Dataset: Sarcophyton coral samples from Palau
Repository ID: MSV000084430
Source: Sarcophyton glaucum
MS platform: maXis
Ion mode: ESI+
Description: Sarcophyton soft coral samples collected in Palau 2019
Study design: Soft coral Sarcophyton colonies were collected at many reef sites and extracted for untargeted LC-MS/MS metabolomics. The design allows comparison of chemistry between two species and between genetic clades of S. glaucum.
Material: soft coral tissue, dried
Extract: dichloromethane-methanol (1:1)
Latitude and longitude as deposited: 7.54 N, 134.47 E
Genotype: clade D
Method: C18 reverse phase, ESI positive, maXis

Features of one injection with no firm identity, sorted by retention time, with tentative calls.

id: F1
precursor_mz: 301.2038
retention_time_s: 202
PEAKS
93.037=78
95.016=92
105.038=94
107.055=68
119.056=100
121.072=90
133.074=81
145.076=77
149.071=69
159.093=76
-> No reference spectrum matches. No confident formula.

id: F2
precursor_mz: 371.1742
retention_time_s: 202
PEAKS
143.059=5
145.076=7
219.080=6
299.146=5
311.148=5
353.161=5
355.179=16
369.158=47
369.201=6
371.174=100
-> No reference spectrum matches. No confident formula. Small ions: 145.076 C9H9N2+.

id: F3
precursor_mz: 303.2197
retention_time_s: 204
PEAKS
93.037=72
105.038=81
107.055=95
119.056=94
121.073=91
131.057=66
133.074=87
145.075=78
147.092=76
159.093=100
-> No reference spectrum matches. No confident formula.

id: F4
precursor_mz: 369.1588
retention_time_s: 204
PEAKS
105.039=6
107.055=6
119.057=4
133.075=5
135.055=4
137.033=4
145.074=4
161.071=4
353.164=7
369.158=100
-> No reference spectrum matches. No confident formula.

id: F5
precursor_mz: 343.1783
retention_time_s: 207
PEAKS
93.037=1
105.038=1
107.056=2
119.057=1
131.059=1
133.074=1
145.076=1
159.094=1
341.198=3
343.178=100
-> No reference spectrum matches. No confident formula. Small ions: 145.076 C9H9N2+.

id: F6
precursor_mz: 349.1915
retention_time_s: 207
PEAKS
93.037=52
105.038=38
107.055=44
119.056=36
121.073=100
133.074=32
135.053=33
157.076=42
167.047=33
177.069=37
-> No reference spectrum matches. No confident formula.

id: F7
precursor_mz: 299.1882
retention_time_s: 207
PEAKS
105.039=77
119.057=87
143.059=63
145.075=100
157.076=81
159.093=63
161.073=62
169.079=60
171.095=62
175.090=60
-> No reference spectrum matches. No confident formula.

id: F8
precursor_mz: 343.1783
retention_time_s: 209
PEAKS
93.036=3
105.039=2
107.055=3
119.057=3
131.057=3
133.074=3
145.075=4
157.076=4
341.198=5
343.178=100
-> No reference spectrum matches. No confident formula.

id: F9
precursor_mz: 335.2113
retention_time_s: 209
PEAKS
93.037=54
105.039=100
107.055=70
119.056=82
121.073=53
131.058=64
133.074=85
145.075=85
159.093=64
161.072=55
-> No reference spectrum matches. No confident formula.

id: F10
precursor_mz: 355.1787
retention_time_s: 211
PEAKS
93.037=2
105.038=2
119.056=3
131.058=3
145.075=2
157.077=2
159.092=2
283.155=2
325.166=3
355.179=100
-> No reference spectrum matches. No confident formula.

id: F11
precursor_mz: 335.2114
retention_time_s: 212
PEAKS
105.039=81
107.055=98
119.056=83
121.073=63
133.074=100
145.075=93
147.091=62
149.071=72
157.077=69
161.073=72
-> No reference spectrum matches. No confident formula.

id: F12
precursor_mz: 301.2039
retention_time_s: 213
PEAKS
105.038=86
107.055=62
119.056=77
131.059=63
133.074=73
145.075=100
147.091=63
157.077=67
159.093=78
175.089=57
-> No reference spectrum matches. No confident formula.

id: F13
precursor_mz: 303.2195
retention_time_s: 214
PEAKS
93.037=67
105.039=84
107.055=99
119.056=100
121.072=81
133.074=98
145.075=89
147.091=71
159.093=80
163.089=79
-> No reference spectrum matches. No confident formula.

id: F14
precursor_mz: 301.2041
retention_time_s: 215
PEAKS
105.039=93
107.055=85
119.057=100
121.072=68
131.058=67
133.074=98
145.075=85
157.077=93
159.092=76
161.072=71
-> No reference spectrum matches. No confident formula.

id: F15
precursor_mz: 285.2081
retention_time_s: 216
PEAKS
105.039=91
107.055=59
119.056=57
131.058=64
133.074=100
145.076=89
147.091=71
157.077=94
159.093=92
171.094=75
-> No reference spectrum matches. No confident formula. Small ions: 145.076 C9H9N2+.

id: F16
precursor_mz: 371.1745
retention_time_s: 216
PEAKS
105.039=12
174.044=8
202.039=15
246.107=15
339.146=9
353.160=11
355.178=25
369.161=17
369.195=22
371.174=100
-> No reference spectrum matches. No confident formula.

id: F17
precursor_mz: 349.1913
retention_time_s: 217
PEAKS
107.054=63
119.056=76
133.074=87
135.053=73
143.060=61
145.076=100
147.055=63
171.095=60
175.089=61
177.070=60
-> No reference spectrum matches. No confident formula. Small ions: 145.076 C9H9N2+.

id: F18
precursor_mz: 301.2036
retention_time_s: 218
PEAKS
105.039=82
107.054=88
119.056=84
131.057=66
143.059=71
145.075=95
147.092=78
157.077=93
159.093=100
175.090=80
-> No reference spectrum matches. No confident formula.

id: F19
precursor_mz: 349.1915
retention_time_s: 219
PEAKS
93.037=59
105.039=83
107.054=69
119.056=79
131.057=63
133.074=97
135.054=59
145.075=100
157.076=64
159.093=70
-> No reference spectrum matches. No confident formula.

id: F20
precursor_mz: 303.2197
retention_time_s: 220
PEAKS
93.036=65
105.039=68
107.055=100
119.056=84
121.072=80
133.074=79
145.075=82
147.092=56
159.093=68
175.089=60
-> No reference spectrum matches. No confident formula.

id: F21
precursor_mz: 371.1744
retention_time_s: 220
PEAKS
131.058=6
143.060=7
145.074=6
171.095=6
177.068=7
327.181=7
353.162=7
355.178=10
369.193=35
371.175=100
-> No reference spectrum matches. No confident formula. Losses from the precursor: H2O to 353.162. Small ions: 143.060 C9H7N2+.

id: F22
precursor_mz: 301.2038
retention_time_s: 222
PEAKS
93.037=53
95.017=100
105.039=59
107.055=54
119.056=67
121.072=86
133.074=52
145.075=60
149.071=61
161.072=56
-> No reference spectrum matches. No confident formula.

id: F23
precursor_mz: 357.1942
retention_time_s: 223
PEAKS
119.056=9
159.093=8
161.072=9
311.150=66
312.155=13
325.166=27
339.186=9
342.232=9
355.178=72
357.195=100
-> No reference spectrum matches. No confident formula.

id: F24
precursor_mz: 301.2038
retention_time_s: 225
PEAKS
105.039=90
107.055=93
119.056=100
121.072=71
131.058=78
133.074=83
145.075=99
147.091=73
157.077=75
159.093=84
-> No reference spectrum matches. No confident formula.

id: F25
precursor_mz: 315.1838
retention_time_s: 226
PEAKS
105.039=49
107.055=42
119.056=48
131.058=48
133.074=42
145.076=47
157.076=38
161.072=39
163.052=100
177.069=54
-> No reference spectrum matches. No confident formula. Small ions: 145.076 C9H9N2+.

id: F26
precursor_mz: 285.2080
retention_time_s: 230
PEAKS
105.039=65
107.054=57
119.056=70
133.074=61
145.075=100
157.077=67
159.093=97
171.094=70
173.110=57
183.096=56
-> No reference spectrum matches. No confident formula.

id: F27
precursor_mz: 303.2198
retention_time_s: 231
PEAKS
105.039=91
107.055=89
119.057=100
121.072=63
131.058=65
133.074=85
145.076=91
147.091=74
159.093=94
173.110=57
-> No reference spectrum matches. No confident formula.

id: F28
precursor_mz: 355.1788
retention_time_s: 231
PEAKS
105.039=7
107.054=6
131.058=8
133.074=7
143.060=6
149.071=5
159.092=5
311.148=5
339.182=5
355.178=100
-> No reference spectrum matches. No confident formula. Small ions: 143.060 C9H7N2+.

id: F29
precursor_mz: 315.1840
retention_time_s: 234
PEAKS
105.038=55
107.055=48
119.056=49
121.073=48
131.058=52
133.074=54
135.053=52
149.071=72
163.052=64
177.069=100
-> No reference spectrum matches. No confident formula.

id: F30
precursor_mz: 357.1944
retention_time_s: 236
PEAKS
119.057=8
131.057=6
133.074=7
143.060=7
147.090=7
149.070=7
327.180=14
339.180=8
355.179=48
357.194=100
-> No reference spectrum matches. Formula candidates: C17H30N2O4P+, score 0.47.

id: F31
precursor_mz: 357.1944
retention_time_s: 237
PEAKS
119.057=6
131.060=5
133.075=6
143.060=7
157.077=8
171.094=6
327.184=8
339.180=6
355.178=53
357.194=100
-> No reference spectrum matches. No confident formula. Losses from the precursor: CH2O to 327.184. Small ions: 143.060 C9H7N2+.

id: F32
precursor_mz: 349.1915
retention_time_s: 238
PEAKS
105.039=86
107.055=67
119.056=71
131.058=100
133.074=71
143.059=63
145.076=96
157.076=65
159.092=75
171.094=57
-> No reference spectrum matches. No confident formula. Small ions: 145.076 C9H9N2+.

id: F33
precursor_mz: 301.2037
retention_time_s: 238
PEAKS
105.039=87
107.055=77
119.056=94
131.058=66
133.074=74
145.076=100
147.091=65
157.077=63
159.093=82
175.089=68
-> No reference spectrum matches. No confident formula. Small ions: 145.076 C9H9N2+.

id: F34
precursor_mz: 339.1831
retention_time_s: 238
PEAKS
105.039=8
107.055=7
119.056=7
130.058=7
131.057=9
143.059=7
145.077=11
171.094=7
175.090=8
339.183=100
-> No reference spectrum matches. No confident formula.
